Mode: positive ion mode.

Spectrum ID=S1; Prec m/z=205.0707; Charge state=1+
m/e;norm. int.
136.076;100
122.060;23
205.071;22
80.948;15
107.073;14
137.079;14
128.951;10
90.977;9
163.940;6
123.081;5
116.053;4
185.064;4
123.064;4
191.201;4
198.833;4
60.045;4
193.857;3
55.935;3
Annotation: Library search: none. No confident formula. Fragments with one fitting formula: 136.076 C8H10NO+, 122.060 C7H8NO+. Retention time: 1.8 min.

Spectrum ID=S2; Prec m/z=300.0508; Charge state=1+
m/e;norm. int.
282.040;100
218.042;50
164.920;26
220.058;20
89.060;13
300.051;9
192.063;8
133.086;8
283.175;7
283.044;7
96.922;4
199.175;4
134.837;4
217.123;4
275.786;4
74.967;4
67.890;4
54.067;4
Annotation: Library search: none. Formula candidates: C10H15NNaO6S+ 0.10. Neutral losses: H2O to 282.040. Fragments with one fitting formula: 89.060 C4H9O2+. Retention time: 2.1 min.

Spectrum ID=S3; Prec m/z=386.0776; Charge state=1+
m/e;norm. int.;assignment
119.060;100;C7H7N2+ (*c1nc2ccccc2[nH]1)
386.077;60;C16H15F3N3O3S+ (precursor)
222.073;26;
322.116;21;C16H15F3N3O+ (O2S lost)
205.071;12;C9H10F3NO+•
136.076;10;C8H10NO+
268.025;9;
120.064;7;
220.058;7;
106.065;6;
165.012;5;
204.063;5;
323.119;4;
Annotation: [M+H]+ of C16H14F3N3O3S, probably Cc1c(OCC(F)(F)F)ccnc1CS(=O)(=O)c1nc2ccccc2[nH]1. Class: Benzimidazoles. Retention time: 3.7 min.
Possible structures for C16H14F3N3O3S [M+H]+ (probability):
Cc1c(OCC(F)(F)F)ccnc1CS(=O)(=O)c1nc2ccccc2[nH]1 86%
Cc1c(OCC(F)(F)F)cc[n+]([O-])c1CS(=O)c1nc2ccccc2[nH]1 6%
something else 8%

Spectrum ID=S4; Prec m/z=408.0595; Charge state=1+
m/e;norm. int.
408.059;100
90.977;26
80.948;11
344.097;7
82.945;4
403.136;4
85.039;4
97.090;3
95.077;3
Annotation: Best ion formula, uncertain: C16H14F3N3NaO3S+. Retention time: 3.7 min.

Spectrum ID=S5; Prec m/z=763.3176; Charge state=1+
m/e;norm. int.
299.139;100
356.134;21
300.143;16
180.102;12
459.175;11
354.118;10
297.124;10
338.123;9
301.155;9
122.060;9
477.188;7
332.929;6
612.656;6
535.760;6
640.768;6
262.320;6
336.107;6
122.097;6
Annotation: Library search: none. No confident formula. Fragments with one fitting formula: 122.097 C8H12N+, 122.060 C7H8NO+. Retention time: 4.0 min.

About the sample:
Sample origin: Homo sapiens
MS platform: Q Exactive
Material: blood plasma
Study: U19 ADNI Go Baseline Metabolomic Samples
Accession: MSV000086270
